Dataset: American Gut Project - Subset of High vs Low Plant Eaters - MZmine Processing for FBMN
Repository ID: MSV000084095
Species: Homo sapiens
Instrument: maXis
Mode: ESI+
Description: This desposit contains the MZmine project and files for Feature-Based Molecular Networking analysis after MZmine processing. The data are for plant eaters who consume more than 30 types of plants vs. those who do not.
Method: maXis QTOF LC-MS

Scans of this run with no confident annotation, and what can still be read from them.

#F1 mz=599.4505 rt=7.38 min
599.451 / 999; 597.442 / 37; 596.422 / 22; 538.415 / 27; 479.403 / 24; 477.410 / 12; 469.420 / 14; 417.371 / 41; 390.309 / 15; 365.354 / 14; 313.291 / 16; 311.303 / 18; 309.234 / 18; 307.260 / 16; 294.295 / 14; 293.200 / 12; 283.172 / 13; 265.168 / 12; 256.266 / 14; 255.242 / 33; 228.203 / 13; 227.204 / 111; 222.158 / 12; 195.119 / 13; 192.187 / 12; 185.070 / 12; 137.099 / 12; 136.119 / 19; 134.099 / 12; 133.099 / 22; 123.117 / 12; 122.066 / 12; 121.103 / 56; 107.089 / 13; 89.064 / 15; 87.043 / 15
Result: By mass alone: 123.117 C9H15+.

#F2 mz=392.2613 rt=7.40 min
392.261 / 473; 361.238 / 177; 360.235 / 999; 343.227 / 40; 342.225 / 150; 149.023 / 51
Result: Losses from the precursor: CH4O to 360.235. Fragments: 360.235 C22H34NOS+, 342.225 C22H32NS+. Best ion formula, uncertain: C23H38NO2S+.

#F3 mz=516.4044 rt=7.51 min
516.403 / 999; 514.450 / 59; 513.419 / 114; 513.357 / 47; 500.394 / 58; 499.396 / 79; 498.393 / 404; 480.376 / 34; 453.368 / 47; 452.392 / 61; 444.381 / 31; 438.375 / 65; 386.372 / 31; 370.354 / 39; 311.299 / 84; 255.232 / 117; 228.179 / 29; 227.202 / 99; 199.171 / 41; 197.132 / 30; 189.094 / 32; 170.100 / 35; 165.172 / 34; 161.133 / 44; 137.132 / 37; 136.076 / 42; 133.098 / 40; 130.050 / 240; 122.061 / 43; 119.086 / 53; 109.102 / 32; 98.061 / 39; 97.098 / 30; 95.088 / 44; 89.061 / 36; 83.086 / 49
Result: Losses from the precursor: H2O to 498.393. Peaks explained: 498.393 C32H52NO3+, 255.232 C16H31O2+, 130.050 C5H8NO3+. Best ion formula, uncertain: C32H54NO4+.

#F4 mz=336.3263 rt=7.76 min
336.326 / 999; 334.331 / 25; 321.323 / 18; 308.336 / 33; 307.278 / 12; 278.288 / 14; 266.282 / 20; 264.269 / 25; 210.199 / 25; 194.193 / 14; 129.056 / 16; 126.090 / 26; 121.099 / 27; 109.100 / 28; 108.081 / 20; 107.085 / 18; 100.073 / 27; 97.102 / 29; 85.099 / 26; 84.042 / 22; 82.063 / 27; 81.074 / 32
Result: Best ion formula, uncertain: C22H42NO+. A better scan would help confirm this.

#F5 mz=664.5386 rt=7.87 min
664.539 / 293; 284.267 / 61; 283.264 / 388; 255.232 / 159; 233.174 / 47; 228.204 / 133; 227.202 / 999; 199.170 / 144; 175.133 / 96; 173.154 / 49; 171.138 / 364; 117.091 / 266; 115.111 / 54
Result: Peaks explained: 283.264 C18H35O2+, 255.232 C16H31O2+, 171.138 C10H19O2+, 117.091 C6H13O2+. Ion formula C36H74NO9+; adduct and structure open.

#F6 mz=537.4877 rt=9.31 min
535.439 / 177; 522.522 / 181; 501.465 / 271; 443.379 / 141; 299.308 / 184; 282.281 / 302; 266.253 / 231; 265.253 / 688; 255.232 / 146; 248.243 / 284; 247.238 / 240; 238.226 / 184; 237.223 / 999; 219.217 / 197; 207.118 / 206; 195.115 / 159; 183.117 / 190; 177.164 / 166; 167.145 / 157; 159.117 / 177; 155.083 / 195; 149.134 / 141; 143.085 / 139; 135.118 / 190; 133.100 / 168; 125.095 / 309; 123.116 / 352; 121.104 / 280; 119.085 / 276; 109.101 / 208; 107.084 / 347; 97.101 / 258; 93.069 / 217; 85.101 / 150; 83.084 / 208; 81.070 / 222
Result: Losses from the precursor: 2 H2O to 501.465. Main product ions: 501.465 C34H61O2+, 265.253 C18H33O+, 125.095 C8H13O+, 119.085 C9H11+. Ion formula C34H65O4+; adduct and structure open.

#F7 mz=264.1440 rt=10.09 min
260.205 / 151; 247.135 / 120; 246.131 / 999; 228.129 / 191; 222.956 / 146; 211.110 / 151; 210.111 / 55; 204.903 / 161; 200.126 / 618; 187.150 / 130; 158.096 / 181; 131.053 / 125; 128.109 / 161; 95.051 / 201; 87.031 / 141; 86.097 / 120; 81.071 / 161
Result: By mass alone: 86.097 C5H12N+.

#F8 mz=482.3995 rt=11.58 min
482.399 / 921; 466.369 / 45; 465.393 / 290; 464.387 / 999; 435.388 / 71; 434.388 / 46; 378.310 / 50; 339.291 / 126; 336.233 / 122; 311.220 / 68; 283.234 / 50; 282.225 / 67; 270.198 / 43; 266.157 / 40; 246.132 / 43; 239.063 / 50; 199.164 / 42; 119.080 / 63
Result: Losses from the precursor: H2O to 464.387. Candidate ion formulas, none certain: C32H52NO2+ (score 0.79, explains 31%). The first would be C32H51NO2 as [M+H]+. Assuming C32H52NO2+: peaks explained: 466.369 C31H48NO2+, 464.387 C32H50NO+.
